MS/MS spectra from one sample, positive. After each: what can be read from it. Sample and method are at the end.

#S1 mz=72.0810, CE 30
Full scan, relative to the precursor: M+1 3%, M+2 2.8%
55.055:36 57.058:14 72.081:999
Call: Likely formula C4H9N ([M+H]+, ion C4H10N+). Retention time: 13.1 min.
Possible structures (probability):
Pyrrolidine, C1CCNC1 as [M+H]+ 0.25
1-amino-2-methylpropan-2-ol, CC(C)(O)CN as [M+H-H2O]+ 0.05
other 0.70
Fragment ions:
55.055 C4H7+
72.081 C4H10N+ (precursor)

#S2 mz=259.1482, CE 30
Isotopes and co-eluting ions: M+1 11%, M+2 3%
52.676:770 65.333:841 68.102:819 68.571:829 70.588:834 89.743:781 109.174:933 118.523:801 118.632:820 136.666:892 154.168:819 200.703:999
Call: Reads as inorganic or metal-containing ion. This scan alone may not settle the call. Retention time: 13.1 min.

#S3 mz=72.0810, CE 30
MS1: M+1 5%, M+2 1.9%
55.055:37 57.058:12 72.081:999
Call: Composition C4H10N+; not identified further. Retention time: 13.2 min.
Fragment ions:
55.055 C4H7+
72.081 C4H10N+ (precursor)

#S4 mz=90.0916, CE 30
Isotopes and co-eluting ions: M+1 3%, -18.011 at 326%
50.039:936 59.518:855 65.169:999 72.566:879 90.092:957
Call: Composition C4H12NO+; not identified further. This scan alone may not settle the call. Some main peaks are unassigned, so the spectrum may be mixed. Retention time: 13.2 min.

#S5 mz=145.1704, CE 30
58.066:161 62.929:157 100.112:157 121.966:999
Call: Tentative composition C8H21N2+. Some main peaks are unassigned, so the spectrum may be mixed. The spectrum may be mixed. Retention time: 13.1 min.

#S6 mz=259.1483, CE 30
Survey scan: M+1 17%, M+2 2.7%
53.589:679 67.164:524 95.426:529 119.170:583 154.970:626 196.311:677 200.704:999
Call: Reads as inorganic or metal-containing ion. This scan alone may not settle the call. Retention time: 13.2 min.

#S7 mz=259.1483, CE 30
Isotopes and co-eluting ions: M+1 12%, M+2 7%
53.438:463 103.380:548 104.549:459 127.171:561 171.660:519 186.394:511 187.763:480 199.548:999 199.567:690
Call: Reads as inorganic or metal-containing ion. This scan alone may not settle the call. Retention time: 13.2 min.

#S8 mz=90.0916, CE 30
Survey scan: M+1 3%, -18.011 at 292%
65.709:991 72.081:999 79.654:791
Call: Composition C4H12NO+; not identified further. This scan alone may not settle the call. Retention time: 13.2 min.

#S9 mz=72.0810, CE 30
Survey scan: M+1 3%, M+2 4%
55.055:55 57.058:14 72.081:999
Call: Composition C4H10N+; not identified further. Retention time: 13.3 min.
Fragment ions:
55.055 C4H7+
72.081 C4H10N+ (precursor)

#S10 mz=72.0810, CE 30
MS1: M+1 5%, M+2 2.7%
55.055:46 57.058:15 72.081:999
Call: Composition C4H10N+; not identified further. Retention time: 13.3 min.
Fragment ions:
55.055 C4H7+
72.081 C4H10N+ (precursor)

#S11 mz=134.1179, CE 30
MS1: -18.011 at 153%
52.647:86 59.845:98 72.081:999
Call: Likely formula C6H15NO2 ([M+H]+, ion C6H16NO2+). This scan alone may not settle the call. Retention time: 13.3 min.
Fragment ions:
72.081 C4H10N+

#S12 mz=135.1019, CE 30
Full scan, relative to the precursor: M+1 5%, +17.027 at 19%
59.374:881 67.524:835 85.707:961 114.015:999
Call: Composition C6H15O3+; not identified further. This scan alone may not settle the call. Some main peaks are unassigned, so the spectrum may be mixed. Retention time: 13.2 min.

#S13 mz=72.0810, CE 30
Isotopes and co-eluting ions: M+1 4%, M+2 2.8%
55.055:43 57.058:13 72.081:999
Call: Composition C4H10N+; not identified further. Retention time: 13.2 min.
Fragment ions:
55.055 C4H7+
72.081 C4H10N+ (precursor)

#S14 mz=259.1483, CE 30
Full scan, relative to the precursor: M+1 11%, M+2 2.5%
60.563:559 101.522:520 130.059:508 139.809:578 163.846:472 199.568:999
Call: Reads as inorganic or metal-containing ion. This scan alone may not settle the call. Retention time: 13.3 min.

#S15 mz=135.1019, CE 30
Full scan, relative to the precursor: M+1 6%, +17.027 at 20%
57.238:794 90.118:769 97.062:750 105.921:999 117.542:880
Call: Likely formula C6H14O3 ([M+H]+, ion C6H15O3+). Some main peaks are unassigned, so the spectrum may be mixed. Retention time: 13.2 min.

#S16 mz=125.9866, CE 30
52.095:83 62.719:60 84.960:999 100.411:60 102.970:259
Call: Likely calcium adduct ion: CaC3H4NO2+. This scan alone may not settle the call. Retention time: 13.1 min.

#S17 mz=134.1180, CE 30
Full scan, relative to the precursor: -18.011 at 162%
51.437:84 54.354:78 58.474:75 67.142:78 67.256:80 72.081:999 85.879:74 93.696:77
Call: Likely formula C6H15NO2 ([M+H]+, ion C6H16NO2+). This scan alone may not settle the call. Retention time: 13.1 min.
Fragment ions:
72.081 C4H10N+

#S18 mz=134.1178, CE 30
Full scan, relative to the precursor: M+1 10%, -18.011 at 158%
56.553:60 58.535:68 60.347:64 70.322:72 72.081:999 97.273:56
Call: Likely formula C6H15NO2 ([M+H]+, ion C6H16NO2+). This scan alone may not settle the call. Retention time: 13.2 min.
Fragment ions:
72.081 C4H10N+

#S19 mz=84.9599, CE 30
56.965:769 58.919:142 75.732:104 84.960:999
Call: Reads as inorganic or metal-containing ion. This scan alone may not settle the call. Retention time: 13.1 min.

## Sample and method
Organism: Homo sapiens
Acquired on: Thermo Q Exactive Plus Orbitrap
Run details: time: time point 2; method: HILIC, positive mode; material: jejunum lumen supernatant; factor: Time point 2
Dataset: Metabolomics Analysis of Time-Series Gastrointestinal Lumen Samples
